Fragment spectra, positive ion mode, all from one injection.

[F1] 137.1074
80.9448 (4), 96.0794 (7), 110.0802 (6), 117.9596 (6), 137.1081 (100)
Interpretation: The ion is C8H13N2+. Retention time: 13.7 min.

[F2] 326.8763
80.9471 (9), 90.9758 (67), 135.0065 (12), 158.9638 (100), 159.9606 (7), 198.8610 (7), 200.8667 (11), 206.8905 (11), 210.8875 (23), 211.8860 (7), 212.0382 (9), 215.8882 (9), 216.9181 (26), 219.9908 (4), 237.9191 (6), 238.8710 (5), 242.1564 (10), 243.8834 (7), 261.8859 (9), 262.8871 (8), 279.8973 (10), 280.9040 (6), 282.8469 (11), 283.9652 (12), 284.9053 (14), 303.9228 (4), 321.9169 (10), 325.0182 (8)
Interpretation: Likely inorganic or metal-containing ion. This scan alone may not settle the call. Retention time: 13.7 min.

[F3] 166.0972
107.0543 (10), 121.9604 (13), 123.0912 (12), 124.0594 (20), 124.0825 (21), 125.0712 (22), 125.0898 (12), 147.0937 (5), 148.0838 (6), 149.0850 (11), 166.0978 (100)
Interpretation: Ion formula probably C8H12N3O+. This scan alone may not settle the call. Retention time: 13.7 min.

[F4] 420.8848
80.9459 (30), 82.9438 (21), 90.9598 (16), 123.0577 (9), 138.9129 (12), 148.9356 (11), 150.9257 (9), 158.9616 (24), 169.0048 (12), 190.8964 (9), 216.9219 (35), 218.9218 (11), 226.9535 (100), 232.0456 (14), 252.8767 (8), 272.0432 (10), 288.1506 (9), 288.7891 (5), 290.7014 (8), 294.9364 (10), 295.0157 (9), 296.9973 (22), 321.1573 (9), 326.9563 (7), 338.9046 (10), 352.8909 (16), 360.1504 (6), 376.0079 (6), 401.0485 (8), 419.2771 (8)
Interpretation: Likely inorganic or metal-containing ion. This scan alone may not settle the call. Retention time: 13.8 min.

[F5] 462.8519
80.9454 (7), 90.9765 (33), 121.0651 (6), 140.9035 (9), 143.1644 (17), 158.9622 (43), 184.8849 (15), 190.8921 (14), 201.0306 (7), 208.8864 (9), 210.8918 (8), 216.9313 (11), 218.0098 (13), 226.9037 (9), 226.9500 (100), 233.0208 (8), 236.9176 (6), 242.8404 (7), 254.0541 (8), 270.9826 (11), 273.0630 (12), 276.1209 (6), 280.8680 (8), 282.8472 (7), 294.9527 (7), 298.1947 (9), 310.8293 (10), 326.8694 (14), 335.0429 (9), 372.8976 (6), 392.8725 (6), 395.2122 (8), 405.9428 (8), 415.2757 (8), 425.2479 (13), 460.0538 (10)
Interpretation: Likely inorganic or metal-containing ion. This scan alone may not settle the call. Retention time: 13.8 min.

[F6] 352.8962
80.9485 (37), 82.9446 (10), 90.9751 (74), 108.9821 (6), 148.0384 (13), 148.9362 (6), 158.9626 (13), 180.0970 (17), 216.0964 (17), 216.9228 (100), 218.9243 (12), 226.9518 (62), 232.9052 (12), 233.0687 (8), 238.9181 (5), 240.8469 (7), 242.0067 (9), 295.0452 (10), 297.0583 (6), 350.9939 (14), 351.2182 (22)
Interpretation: Likely inorganic or metal-containing ion. Retention time: 13.8 min.

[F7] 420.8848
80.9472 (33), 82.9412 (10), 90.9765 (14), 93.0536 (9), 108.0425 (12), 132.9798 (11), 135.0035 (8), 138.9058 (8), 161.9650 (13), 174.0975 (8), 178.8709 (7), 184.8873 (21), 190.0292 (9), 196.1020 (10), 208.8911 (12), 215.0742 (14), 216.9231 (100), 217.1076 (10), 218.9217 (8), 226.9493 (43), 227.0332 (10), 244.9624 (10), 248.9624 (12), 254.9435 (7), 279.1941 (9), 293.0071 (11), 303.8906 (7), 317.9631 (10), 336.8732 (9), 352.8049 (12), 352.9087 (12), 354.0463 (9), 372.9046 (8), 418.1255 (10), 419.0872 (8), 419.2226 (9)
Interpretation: Likely inorganic or metal-containing ion. This scan alone may not settle the call. Retention time: 13.8 min.

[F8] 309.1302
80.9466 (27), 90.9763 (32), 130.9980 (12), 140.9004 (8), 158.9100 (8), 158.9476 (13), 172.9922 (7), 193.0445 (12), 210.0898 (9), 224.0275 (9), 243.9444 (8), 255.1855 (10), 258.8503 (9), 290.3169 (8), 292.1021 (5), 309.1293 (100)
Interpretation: Ion formula probably C11H21N2O8+. This spectrum alone may not be enough to confirm it. Retention time: 13.8 min.

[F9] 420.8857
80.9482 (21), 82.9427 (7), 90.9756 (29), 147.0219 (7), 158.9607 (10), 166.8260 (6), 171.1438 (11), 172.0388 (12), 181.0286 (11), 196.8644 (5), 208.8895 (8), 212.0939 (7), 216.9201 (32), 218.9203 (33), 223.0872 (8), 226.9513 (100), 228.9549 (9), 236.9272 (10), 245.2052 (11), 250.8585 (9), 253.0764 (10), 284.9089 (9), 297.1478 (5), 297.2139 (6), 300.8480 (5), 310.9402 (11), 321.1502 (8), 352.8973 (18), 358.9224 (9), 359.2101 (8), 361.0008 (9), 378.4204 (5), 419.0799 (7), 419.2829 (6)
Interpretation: Likely inorganic or metal-containing ion. This scan alone may not settle the call. Retention time: 13.8 min.

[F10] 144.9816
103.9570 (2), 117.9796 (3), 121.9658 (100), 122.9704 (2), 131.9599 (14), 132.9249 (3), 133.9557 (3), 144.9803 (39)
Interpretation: Likely inorganic or metal-containing ion. Retention time: 13.9 min.

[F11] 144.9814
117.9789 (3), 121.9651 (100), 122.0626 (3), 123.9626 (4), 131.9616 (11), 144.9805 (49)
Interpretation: Likely inorganic or metal-containing ion. Retention time: 13.9 min.

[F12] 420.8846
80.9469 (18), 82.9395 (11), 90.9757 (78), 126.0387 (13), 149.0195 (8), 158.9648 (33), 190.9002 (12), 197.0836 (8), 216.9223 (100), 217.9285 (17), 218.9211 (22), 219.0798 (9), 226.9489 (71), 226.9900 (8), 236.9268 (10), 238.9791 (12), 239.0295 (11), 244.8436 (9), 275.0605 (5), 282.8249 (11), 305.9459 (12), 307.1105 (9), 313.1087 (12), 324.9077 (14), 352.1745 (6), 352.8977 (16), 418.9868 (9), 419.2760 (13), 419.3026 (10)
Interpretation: Likely inorganic or metal-containing ion. This scan alone may not settle the call. Retention time: 13.9 min.

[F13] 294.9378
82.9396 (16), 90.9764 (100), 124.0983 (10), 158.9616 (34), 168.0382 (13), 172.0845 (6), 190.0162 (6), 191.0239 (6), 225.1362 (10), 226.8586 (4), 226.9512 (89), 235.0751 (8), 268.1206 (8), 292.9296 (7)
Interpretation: Likely inorganic or metal-containing ion. Retention time: 13.9 min.

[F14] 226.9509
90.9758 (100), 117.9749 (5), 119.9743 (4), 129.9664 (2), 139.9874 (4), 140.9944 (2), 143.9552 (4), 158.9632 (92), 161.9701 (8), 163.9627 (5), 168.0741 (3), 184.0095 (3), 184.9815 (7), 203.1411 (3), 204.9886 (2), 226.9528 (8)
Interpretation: Likely inorganic or metal-containing ion. Retention time: 14.0 min.

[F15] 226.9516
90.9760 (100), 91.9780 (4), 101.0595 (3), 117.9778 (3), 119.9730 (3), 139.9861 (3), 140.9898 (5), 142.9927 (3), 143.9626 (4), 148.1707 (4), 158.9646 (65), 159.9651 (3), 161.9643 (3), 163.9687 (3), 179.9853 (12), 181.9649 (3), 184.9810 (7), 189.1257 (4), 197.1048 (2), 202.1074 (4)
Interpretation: Probably not a sample metabolite as such: salt cluster ion, C3HO4F3Na3+. Retention time: 14.0 min.

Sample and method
Mass spectrometer: maXis
Run details: run type: blank
Study: CalTech murine model autism study
Tags: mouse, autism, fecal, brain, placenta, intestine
